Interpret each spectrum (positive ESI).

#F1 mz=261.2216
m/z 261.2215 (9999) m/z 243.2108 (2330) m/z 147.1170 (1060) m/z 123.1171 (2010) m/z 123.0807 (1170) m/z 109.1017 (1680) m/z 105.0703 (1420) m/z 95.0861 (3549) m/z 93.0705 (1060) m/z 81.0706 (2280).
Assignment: Tentatively the lipid FA 18:3 (C18H30O2, [M+H-H2O]+). Energy setting: 27.5.
Peak formulas, by exact mass: 261.2215 = C18H29O+ (precursor); 243.2108 = C18H27+ (H2O lost); 147.1170 = C11H15+ (C7H14O lost); 123.1171 = C9H15+ (C9H14O lost); 123.0807 = C8H11O+ (C10H18 lost); 109.1017 = C8H13+ (C10H16O lost); 105.0703 = C8H9+ (C10H20O lost); 95.0861 = C7H11+ (C11H18O lost); 93.0705 = C7H9+ (C11H20O lost); 81.0706 = C6H9+ (C12H20O lost)

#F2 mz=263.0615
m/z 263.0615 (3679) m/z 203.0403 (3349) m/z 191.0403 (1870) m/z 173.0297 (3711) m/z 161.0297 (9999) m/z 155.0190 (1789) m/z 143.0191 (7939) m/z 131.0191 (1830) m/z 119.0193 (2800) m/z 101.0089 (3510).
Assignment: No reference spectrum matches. No confident formula. Losses from the precursor: C2H4O2 to 203.0403, C5H8O4 to 131.0191, C6H10O5 to 101.0089. Energy setting: 27.5.

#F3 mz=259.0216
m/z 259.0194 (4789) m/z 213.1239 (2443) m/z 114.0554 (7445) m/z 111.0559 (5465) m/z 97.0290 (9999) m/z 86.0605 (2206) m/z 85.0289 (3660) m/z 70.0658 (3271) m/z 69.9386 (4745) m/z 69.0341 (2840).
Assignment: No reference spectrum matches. No confident formula. Small ions: 114.0554 C5H8NO2+, 111.0559 C5H7N2O+, 97.0290 C5H5O2+, 85.0289 C4H5O2+, 69.0341 C4H5O+. Energy setting: 27.5.

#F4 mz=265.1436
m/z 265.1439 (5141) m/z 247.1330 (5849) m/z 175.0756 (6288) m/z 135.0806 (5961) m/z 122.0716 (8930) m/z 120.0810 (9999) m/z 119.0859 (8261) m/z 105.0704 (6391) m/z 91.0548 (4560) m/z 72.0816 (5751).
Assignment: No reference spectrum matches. No confident formula. Losses from the precursor: H2O to 247.1330, C6H10O4 to 119.0859. Small ions: 135.0806 C9H11O+, 122.0716 C6H8N3+, 120.0810 C8H10N+, 119.0859 C9H11+, 105.0704 C8H9+, 91.0548 C7H7+. Possible markers: 120.0810 (phenylalanine immonium), 91.0548 (benzyl or tropylium). Energy setting: 27.5.

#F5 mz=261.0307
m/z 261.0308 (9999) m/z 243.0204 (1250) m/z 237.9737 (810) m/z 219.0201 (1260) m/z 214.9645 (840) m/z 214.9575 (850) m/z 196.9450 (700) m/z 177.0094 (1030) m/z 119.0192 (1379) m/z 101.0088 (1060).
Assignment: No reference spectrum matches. No confident formula. Losses from the precursor: H2O to 243.0204, C2H2O to 219.0201. Energy setting: 27.5.

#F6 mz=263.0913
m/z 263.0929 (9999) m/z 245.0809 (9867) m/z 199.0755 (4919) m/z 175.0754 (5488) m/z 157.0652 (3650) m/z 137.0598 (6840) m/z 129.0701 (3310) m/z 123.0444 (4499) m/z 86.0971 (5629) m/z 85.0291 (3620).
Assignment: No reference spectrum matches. No confident formula. Losses from the precursor: H2O to 245.0809, CH2O2 + H2O to 199.0755. Small ions: 129.0701 C10H9+, 123.0444 C7H7O2+, 86.0971 C5H12N+, 85.0291 C4H5O2+. Possible markers: 86.0971 (leucine or isoleucine immonium). Energy setting: 27.5.

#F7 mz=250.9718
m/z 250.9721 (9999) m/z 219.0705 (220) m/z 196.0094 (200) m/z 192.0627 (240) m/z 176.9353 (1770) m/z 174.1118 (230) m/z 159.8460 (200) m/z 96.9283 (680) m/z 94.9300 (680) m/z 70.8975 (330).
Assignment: Reads as inorganic or metal-containing ion. Energy setting: 27.5.

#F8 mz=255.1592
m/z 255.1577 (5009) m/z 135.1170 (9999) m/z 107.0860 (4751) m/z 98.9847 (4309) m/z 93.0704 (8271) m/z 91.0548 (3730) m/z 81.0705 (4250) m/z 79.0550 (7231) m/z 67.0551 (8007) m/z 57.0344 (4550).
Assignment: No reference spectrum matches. No confident formula. Small ions: 135.1170 C10H15+, 107.0860 C8H11+, 93.0704 C7H9+, 91.0548 C7H7+, 81.0705 C6H9+, 79.0550 C6H7+. Possible markers: 91.0548 (benzyl or tropylium). Energy setting: 27.5.

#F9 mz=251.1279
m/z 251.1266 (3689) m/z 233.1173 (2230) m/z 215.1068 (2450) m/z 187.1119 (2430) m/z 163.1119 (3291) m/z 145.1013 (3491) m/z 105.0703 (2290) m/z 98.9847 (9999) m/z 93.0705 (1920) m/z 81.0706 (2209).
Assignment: The ion is C14H19O4+. Energy setting: 27.5.
Peak formulas, by exact mass: 251.1266 = C14H19O4+ (precursor); 233.1173 = C14H17O3+ (H2O lost); 215.1068 = C14H15O2+ (2 H2O lost); 187.1119 = C13H15O+ (CH2O2 + H2O lost); 163.1119 = C11H15O+ (C3H4O3 lost); 145.1013 = C11H13+ (C3H6O4 lost); 105.0703 = C8H9+ (C6H10O4 lost); 93.0705 = C7H9+ (C7H10O4 lost); 81.0706 = C6H9+ (C8H10O4 lost)

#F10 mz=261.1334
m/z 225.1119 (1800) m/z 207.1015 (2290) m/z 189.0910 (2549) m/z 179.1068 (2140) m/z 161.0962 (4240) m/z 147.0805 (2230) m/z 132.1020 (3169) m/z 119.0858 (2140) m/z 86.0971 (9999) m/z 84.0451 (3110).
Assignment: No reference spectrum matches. No confident formula. Losses from the precursor: 2 H2O to 225.1119, 3 H2O to 207.1015. Small ions: 132.1020 C6H14NO2+, 86.0971 C5H12N+, 84.0451 C4H6NO+. Possible markers: 86.0971 (leucine or isoleucine immonium), 84.0451 (glutamate or glutamine fragment). Energy setting: 27.5.

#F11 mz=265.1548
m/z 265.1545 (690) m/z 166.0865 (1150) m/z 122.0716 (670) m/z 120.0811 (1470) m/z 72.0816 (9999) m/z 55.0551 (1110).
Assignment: [M+H]+ of C14H20N2O3; probably Valylphenylalanine, CC(C)C(N)C(=O)NC(Cc1ccccc1)C(=O)O or a near isomer. Likely class: Carboxylic acids and derivatives. Energy setting: 27.5.
Chance of each structure for C14H20N2O3 [M+H]+: Valylphenylalanine, CC(C)C(N)C(=O)NC(Cc1ccccc1)C(=O)O 0.76; not listed 0.24
Peak formulas, by exact mass: 265.1545 = C14H21N2O3+ (precursor); 166.0865 = C9H12NO2+ (C5H9NO lost); 120.0811 = C8H10N+ (C6H11NO3 lost); 72.0816 = C4H10N+ (C10H11NO3 lost); 55.0551 = C4H7+

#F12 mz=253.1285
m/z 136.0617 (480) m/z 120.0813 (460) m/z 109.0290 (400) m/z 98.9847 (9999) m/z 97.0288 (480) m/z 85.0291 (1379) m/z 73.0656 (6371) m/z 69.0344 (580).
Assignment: Best ion formula, uncertain: C10H21O7+. This spectrum alone may not be enough to confirm it. Much of the strong signal is not assigned to this ion. Energy setting: 27.5.

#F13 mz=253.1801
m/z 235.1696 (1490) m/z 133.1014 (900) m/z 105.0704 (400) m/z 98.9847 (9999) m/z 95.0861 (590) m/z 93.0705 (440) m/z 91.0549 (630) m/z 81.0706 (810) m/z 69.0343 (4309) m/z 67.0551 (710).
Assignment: The ion is C15H25O3+. Much of the strong signal is not assigned to this ion. Energy setting: 27.5.

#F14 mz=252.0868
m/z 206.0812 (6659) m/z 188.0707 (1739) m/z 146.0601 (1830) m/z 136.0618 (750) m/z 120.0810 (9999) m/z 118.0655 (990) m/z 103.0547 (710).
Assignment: [M+H]+ of C12H13NO5, probably n-carboxyacetyl-d-phenylalanine, O=C(O)CC(=O)NC(Cc1ccccc1)C(=O)O. Energy setting: 27.5.
Chance of each structure for C12H13NO5 [M+H]+: n-carboxyacetyl-d-phenylalanine, O=C(O)CC(=O)NC(Cc1ccccc1)C(=O)O 0.75; not listed 0.25
Peak formulas, by exact mass: 206.0812 = C11H12NO3+ (CH2O2 lost); 188.0707 = C11H10NO2+ (CH2O2 + H2O lost); 146.0601 = C9H8NO+ (C3H6O4 lost); 136.0618 = C4H10NO4+ (C8H4O lost); 120.0810 = C8H10N+ phenylalanine immonium; 118.0655 = C8H8N+ (C4H6O5 lost); 103.0547 = C8H7+ (C4H7NO5 lost)

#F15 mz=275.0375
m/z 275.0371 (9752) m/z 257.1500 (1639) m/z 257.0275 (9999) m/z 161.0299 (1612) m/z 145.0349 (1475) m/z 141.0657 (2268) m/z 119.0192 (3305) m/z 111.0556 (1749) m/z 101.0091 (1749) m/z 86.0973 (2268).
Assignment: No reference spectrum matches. No confident formula. Losses from the precursor: H2O to 257.0275. Small ions: 111.0556 C5H7N2O+. Energy setting: 27.5.

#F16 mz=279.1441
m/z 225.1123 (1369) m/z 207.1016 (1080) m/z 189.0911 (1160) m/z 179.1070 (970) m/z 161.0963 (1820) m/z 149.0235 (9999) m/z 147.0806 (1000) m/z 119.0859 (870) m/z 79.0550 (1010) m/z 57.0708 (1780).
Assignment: Ion C12H23O7+, likely [M+H]+ of C12H22O7; structure open. Energy setting: 27.5.
Peak formulas, by exact mass: 225.1123 = C12H17O4+ (3 H2O lost); 207.1016 = C12H15O3+ (H8O4 lost); 189.0911 = C12H13O2+ (H10O5 lost); 179.1070 = C11H15O2+ (CH8O5 lost); 161.0963 = C11H13O+ (CH10O6 lost); 149.0235 = C8H5O3+ (C4H18O4 lost); 147.0806 = C10H11O+ (C2H12O6 lost); 119.0859 = C9H11+ (C3H12O7 lost); 79.0550 = C6H7+; 57.0708 = C4H9+

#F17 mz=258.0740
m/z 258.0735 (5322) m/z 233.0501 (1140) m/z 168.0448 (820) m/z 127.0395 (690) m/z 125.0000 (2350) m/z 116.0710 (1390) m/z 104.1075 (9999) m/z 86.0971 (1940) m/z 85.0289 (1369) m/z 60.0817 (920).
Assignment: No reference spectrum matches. Candidate ion formulas, none certain: C7H17NO7P+ (50% of fragment height). Small ions: 127.0395 C6H7O3+, 116.0710 C5H10NO2+, 104.1075 C5H14NO+, 86.0971 C5H12N+, 85.0289 C4H5O2+. Possible markers: 104.1075 (choline). Energy setting: 27.5.

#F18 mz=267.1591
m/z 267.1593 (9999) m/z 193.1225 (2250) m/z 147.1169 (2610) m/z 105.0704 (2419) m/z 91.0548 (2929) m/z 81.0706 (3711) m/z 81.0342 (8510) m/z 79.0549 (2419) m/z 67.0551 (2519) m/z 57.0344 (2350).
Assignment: Ion C15H23O4+, likely [M+H]+ of C15H22O4; structure open. Energy setting: 27.5.
Chance of each structure for C15H22O4 [M+H]+: O=C(CCCCCCCc1ccco1)OCC1CO1 (in silico) 0.14; not listed 0.86
Peak formulas, by exact mass: 267.1593 = C15H23O4+ (precursor); 193.1225 = C12H17O2+ (C3H6O2 lost); 147.1169 = C11H15+ (C4H8O4 lost); 105.0704 = C8H9+ (C7H14O4 lost); 91.0548 = C7H7+ (C8H16O4 lost); 81.0706 = C6H9+ (C9H14O4 lost); 81.0342 = C5H5O+ (C10H18O3 lost); 79.0549 = C6H7+ (C9H16O4 lost); 67.0551 = C5H7+; 57.0344 = C3H5O+

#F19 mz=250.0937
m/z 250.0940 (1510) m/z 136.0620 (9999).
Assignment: Best ion formula, uncertain: C10H12N5O3+. Energy setting: 27.5.
Chance of each structure for C10H11N5O3 [M+H]+: Nc1ncnc2c1ncn2C1OC(CO)C2OC21 0.20; 2-(6-aminopurin-9-yl)-5-methylideneoxolane-3,4-diol, C=C1OC(n2cnc3c(N)ncnc32)C(O)C1O 0.06; Nc1ncnc2c1ncn2C1OC(CO)=CC1O 0.05; not listed 0.69
Peak formulas, by exact mass: 250.0940 = C10H12N5O3+ (precursor); 136.0620 = C5H6N5+ (C5H6O3 lost)

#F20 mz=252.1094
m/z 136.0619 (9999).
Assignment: Tentatively Deoxyadenosine, Nc1ncnc2c1ncn2C1CC(O)C(CO)O1 (C10H13N5O3, [M+H]+). Energy setting: 27.5.
Chance of each structure for C10H13N5O3 [M+H]+: Deoxyadenosine, Nc1ncnc2c1ncn2C1CC(O)C(CO)O1 0.56; 5'-deoxyadenosine, CC1OC(n2cnc3c(N)ncnc32)C(O)C1O 0.05; not listed 0.39
Peak formulas, by exact mass: 136.0619 = C5H6N5+ (C5H8O3 lost)

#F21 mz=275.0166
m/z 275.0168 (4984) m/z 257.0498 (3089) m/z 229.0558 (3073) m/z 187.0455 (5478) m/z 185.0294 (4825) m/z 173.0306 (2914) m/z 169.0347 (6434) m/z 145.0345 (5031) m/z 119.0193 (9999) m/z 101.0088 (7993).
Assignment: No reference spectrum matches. No confident formula. Energy setting: 27.5.

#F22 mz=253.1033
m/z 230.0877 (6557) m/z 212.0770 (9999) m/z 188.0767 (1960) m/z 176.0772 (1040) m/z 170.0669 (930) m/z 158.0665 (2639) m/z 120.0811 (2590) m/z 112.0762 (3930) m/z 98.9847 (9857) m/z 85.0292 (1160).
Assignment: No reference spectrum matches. No confident formula. Small ions: 85.0292 C4H5O2+. Energy setting: 27.5.

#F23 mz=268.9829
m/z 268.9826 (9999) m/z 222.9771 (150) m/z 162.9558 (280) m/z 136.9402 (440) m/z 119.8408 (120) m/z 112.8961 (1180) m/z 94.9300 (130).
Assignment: Reads as inorganic or metal-containing ion. Energy setting: 27.5.

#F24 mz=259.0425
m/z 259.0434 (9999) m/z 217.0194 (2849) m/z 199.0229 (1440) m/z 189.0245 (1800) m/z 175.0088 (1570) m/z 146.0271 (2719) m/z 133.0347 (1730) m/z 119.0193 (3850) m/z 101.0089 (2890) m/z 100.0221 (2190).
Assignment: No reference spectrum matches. No confident formula. Losses from the precursor: C2H4O2 to 199.0229. Energy setting: 27.5.

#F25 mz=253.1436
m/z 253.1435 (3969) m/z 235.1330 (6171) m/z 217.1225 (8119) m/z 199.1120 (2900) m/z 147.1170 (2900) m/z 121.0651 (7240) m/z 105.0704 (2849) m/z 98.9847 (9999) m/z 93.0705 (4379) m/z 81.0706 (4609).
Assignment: The ion is C14H21O4+. Energy setting: 27.5.
Peak formulas, by exact mass: 253.1435 = C14H21O4+ (precursor); 235.1330 = C14H19O3+ (H2O lost); 217.1225 = C14H17O2+ (2 H2O lost); 199.1120 = C14H15O+ (3 H2O lost); 147.1170 = C11H15+ (C3H6O4 lost); 121.0651 = C8H9O+ (C6H12O3 lost); 105.0704 = C8H9+ (C6H12O4 lost); 93.0705 = C7H9+ (C7H12O4 lost); 81.0706 = C6H9+ (C8H12O4 lost)

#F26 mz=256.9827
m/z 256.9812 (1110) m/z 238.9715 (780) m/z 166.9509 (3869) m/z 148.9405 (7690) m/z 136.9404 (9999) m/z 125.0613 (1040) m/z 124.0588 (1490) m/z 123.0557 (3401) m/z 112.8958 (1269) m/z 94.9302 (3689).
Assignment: Reads as inorganic or metal-containing ion. Energy setting: 27.5.

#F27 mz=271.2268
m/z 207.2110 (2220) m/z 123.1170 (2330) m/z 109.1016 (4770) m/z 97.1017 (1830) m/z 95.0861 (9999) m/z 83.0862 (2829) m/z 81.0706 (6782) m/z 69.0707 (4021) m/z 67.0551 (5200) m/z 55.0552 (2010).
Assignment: Ion C16H31O3+, likely [M+H]+ of C16H30O3; structure open. Energy setting: 27.5.
Peak formulas, by exact mass: 207.2110 = C15H27+ (CH2O2 + H2O lost); 123.1170 = C9H15+ (C7H16O3 lost); 109.1016 = C8H13+ (C8H18O3 lost); 97.1017 = C7H13+ (C9H18O3 lost); 95.0861 = C7H11+ (C9H20O3 lost); 83.0862 = C6H11+ (C10H20O3 lost); 81.0706 = C6H9+ (C10H22O3 lost); 69.0707 = C5H9+; 67.0551 = C5H7+; 55.0552 = C4H7+

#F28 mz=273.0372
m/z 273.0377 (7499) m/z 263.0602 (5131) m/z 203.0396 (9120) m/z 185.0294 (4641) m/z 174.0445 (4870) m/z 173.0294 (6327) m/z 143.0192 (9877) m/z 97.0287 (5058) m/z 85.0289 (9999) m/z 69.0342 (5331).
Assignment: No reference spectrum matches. No confident formula. Small ions: 97.0287 C5H5O2+, 85.0289 C4H5O2+, 69.0342 C4H5O+. Energy setting: 27.5.

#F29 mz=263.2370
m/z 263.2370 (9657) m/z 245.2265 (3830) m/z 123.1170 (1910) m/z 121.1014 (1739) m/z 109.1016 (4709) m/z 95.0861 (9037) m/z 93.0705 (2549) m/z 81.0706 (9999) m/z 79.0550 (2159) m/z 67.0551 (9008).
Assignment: The ion is C18H31O+. Likely class: Fatty Acyls. Energy setting: 27.5.
Peak formulas, by exact mass: 263.2370 = C18H31O+ (precursor); 245.2265 = C18H29+ (H2O lost); 123.1170 = C9H15+ (C9H16O lost); 121.1014 = C9H13+ (C9H18O lost); 109.1016 = C8H13+ (C10H18O lost); 95.0861 = C7H11+ (C11H20O lost); 93.0705 = C7H9+ (C11H22O lost); 81.0706 = C6H9+ (C12H22O lost); 79.0550 = C6H7+ (C12H24O lost); 67.0551 = C5H7+ (C13H24O lost)

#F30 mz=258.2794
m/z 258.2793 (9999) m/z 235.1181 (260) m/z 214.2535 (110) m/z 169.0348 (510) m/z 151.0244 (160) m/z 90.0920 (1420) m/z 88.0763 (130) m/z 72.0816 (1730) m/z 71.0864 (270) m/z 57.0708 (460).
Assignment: Tentatively dodecyl-(2-hydroxyethyl)-dimethylazanium, CCCCCCCCCCCC[N+](C)(C)CCO or a related isomer (C16H36NO, [M]+). Likely class: Organonitrogen compounds. Energy setting: 27.5.
Chance of each structure for C16H36NO [M]+: dodecyl-(2-hydroxyethyl)-dimethylazanium, CCCCCCCCCCCC[N+](C)(C)CCO 0.66; not listed 0.34
Peak formulas, by exact mass: 258.2793 = C16H36NO+ (precursor); 214.2535 = C14H32N+ (C2H4O lost); 90.0920 = C4H12NO+ (C12H24 lost); 88.0763 = C4H10NO+ (C12H26 lost); 72.0816 = C4H10N+ (C12H26O lost); 71.0864 = C5H11+ (C11H25NO lost); 57.0708 = C4H9+

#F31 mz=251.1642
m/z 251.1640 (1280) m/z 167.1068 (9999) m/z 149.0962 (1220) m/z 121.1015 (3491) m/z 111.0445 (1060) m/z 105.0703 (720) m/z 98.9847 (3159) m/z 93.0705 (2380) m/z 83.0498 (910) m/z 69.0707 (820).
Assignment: Ion C15H23O3+, likely [M+H]+ of C15H22O3; structure open. Energy setting: 27.5.
Peak formulas, by exact mass: 251.1640 = C15H23O3+ (precursor); 167.1068 = C10H15O2+ (C5H8O lost); 149.0962 = C10H13O+ (C5H10O2 lost); 121.1015 = C9H13+ (C6H10O3 lost); 111.0445 = C6H7O2+ (C9H16O lost); 105.0703 = C8H9+ (C7H14O3 lost); 93.0705 = C7H9+ (C8H14O3 lost); 83.0498 = C5H7O+ (C10H16O2 lost); 69.0707 = C5H9+ (C10H14O3 lost)

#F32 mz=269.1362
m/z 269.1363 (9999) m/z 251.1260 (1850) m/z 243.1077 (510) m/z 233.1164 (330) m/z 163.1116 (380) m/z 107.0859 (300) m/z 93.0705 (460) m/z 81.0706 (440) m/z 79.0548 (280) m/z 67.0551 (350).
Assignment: Best ion formula, uncertain: C12H22NaO5+. Energy setting: 27.5.
Peak formulas, by exact mass: 269.1363 = C12H22NaO5+ (precursor); 251.1260 = C12H20NaO4+ (H2O lost); 163.1116 = C11H15O+ (CH7NaO4 lost); 107.0859 = C8H11+ (C4H11NaO5 lost); 93.0705 = C7H9+ (C5H13NaO5 lost); 81.0706 = C6H9+ (C6H13NaO5 lost); 79.0548 = C6H7+ (C6H15NaO5 lost); 67.0551 = C5H7+

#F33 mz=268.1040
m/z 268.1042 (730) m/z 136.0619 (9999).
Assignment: [M+H]+ of C10H13N5O4, probably Adenosine, Nc1ncnc2c1ncn2C1OC(CO)C(O)C1O. Energy setting: 27.5.
Chance of each structure for C10H13N5O4 [M+H]+: Adenosine, Nc1ncnc2c1ncn2C1OC(CO)C(O)C1O 0.84; not listed 0.16
Peak formulas, by exact mass: 268.1042 = C10H14N5O4+ (precursor); 136.0619 = C5H6N5+ protonated adenine

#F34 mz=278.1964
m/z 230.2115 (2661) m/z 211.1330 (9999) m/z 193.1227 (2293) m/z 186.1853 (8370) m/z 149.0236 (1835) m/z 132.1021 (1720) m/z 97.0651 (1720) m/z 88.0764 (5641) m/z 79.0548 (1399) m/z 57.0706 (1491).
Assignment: Best ion formula, uncertain: C13H28NO5+. Energy setting: 27.5.
Peak formulas, by exact mass: 211.1330 = C12H19O3+ (CH9NO2 lost); 193.1227 = C12H17O2+ (CH11NO3 lost); 186.1853 = C11H24NO+ (C2H4O4 lost); 97.0651 = C6H9O+ (C7H19NO4 lost); 79.0548 = C6H7+ (C7H21NO5 lost); 57.0706 = C4H9+

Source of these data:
Species named by the depositors: Canna indica
Instrument: Q Exactive
Study: Reference metabolome of Canna indica, several tissues, redundant spectra removed
